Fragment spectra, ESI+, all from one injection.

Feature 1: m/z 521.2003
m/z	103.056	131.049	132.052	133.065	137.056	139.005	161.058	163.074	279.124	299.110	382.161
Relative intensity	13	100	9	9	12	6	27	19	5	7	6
Formula: undetermined. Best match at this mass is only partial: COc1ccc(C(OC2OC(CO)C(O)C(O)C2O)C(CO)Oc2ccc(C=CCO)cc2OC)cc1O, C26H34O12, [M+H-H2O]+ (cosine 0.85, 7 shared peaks). Eluted at 3.4 min.

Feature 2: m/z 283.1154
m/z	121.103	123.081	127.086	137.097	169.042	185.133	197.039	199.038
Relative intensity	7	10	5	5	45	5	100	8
Low-mass fragments fit 137.097 C9H13O+. Formula: undetermined. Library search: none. Eluted at 4.2 min.

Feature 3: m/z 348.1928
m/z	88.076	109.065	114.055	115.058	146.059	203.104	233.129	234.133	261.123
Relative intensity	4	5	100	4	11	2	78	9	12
Tentative composition C18H26N3O4+. Estimated probability 0.60. Eluted at 4.2 min.
Peak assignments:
  m/z 88.076 C4H10NO+
  m/z 109.065 C7H9O+
  m/z 114.055 C5H8NO2+
  m/z 233.129 C13H17N2O2+
  m/z 261.123 C14H17N2O3+
Candidates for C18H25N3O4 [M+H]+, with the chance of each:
  O=C(NC(Cc1ccccc1)C(=O)N1CCOCC1)N1CCOCC1 (0.11)
  none of these (0.89)

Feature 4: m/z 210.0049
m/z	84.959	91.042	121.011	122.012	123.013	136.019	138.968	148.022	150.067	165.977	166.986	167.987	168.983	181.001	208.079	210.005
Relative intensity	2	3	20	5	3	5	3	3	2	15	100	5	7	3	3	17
Tentative formulas, best first: C9H8NOS2+ (score 0.76, explains 54%). The first would be C9H7NOS2 as [M+H]+. Assuming C9H8NOS2+: main product ions: 165.977 C7H4NS2+, 121.011 C7H5S+. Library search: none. Eluted at 4.6 min.

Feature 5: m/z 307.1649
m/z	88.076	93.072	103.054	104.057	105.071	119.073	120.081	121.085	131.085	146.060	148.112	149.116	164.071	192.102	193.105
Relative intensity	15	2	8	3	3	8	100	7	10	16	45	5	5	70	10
C16H23N2O4+; most likely C16H22N2O4 as [M+H]+. No structure assigned. Estimated probability 0.83. Eluted at 4.7 min.
Peak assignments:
  m/z 88.076 C4H10NO+
  m/z 103.054 C8H7+
  m/z 120.081 C8H10N+
  m/z 131.085 C10H11+
  m/z 146.060 C9H8NO+
  m/z 148.112 C10H14N+
  m/z 164.071 C9H10NO2+
  m/z 192.102 C11H14NO2+

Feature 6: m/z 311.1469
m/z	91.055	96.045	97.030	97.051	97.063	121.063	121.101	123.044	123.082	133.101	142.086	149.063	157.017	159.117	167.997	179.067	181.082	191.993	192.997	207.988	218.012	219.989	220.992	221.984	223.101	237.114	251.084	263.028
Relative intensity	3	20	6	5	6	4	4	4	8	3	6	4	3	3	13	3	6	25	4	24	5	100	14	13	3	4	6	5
Tentative composition C14H24NaO6+. This spectrum alone may not be enough to confirm it. Much of the strong signal is not assigned to this ion. Eluted at 5.6 min.

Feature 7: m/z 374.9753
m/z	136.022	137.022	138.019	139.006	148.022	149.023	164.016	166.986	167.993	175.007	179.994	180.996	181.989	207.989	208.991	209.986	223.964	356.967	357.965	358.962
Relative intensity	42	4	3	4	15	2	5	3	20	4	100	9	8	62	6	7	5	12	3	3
Tentative formulas, best first: C11H7N2O11S+ (score 0.17, explains 86%). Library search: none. Eluted at 6.7 min.

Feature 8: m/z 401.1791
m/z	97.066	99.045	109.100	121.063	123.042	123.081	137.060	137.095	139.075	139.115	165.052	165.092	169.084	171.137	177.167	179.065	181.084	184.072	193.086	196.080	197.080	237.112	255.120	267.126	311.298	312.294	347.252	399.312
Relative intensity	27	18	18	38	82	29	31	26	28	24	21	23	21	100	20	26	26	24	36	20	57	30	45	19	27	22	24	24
Low-mass fragments fit 165.092 C10H13O2+, 97.066 C6H9O+. Formula: undetermined. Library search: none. Eluted at 8.6 min.

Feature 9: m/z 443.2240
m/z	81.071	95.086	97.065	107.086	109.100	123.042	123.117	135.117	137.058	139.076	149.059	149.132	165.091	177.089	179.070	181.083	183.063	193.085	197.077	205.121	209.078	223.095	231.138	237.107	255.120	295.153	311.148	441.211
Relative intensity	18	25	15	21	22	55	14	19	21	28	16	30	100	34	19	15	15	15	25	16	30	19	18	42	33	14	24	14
Low-mass fragments fit 149.132 C11H17+, 135.117 C10H15+, 123.117 C9H15+, 107.086 C8H11+, 95.086 C7H11+. Formula: undetermined. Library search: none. Eluted at 9.5 min.

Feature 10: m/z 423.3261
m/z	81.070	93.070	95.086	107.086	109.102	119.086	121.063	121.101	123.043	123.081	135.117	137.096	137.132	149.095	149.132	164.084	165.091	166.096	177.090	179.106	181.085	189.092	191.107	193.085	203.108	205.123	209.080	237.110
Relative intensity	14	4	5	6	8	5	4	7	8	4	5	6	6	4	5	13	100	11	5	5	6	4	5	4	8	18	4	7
Tentative composition C29H43O2+. Estimated probability 0.69. Eluted at 10.0 min.
Peak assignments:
  m/z 81.070 C6H9+
  m/z 93.070 C7H9+
  m/z 95.086 C7H11+
  m/z 107.086 C8H11+
  m/z 109.102 C8H13+
  m/z 119.086 C9H11+
  m/z 121.101 C9H13+
  m/z 135.117 C10H15+
  m/z 137.096 C9H13O+
  m/z 137.132 C10H17+
  m/z 149.132 C11H17+
  m/z 164.084 C10H12O2+•
  m/z 165.091 C10H13O2+
  m/z 179.106 C11H15O2+
  m/z 191.107 C12H15O2+
  m/z 203.108 C13H15O2+
  m/z 205.123 C13H17O2+
Candidates, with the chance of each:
  Vatiquinone, CC(C)=CCCC(C)=CCCC(C)=CCCC(C)(O)CCC1=C(C)C(=O)C(C)=C(C)C1=O as [M+H-H2O]+ (0.07)
  CC(C=CC1C(C)CCCC1(C)C)=CC=CC1(C)CCc2c(C)c(O)c(C)c(C)c2O1 as [M+H]+ (0.06)
  CC(C)=CCCC(C)=CCCC(C)=CC=CC1(C)CCc2c(C)c(O)c(C)c(C)c2O1 as [M+H]+ (in silico) (0.04)
  none of these (0.83)

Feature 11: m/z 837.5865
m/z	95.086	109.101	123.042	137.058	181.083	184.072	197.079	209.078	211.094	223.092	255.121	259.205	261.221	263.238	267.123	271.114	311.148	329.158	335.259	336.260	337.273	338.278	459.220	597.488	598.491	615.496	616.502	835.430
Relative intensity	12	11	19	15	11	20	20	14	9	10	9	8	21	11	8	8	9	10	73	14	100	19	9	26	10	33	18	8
Low-mass fragments fit 109.101 C8H13+, 95.086 C7H11+. Formula: undetermined. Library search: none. Eluted at 10.4 min.

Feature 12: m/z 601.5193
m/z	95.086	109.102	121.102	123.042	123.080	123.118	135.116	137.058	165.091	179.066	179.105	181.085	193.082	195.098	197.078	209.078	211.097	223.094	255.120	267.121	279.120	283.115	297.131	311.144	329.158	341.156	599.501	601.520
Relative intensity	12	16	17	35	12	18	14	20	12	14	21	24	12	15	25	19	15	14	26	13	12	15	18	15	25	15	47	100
Low-mass fragments fit 123.118 C9H15+, 121.102 C9H13+, 109.102 C8H13+, 95.086 C7H11+. Formula: undetermined. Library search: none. Eluted at 10.5 min.

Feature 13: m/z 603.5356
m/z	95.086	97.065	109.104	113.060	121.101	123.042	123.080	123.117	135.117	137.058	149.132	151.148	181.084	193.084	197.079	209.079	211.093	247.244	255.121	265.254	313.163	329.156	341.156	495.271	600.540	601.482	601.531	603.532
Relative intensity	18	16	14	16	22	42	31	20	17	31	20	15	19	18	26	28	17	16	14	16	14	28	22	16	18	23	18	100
Low-mass fragments fit 151.148 C11H19+, 149.132 C11H17+, 135.117 C10H15+, 123.117 C9H15+, 121.101 C9H13+, 113.060 C6H9O2+, 97.065 C6H9O+, 95.086 C7H11+. Formula: undetermined. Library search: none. Eluted at 10.9 min.

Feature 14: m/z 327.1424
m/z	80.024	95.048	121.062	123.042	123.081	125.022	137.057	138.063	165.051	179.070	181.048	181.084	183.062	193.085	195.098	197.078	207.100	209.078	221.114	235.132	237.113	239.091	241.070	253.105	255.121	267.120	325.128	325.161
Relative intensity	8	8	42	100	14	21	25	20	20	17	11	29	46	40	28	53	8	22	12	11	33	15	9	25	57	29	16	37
Tentative composition C14H24NaO7+. This spectrum alone may not be enough to confirm it. Estimated probability 0.67. Eluted at 12.8 min.
Peak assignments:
  m/z 121.062 C6H10NaO+
  m/z 125.022 C4H6NaO3+
  m/z 181.048 C7H10NaO4+
  m/z 193.085 C11H13O3+
  m/z 207.100 C10H16NaO3+
  m/z 221.114 C11H18NaO3+
  m/z 235.132 C14H19O3+
  m/z 239.091 C10H16NaO5+
  m/z 241.070 C9H14NaO6+
  m/z 253.105 C11H18NaO5+
  m/z 255.121 C11H20NaO5+
  m/z 267.120 C12H20NaO5+

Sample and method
Source given for the study: food metagenome
Instrument: maXis
Study design: Untargeted metabolomics of food samples from an Amazonian community along an urbanization gradient, compared with foods from a New York setting. Foods were extracted in ethanol and profiled by LC-MS/MS; no intervention design.
Preparation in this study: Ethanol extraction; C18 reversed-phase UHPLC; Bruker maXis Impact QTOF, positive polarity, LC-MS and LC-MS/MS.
Method: C18 RP-UHPLC, maXis Impact, positive mode
Food: Boiled yucca
Setting: Amazon food
Material: food
Extract: ethanol
Study: UrbanizationGradient Foods
Tags: food, amazon
Repository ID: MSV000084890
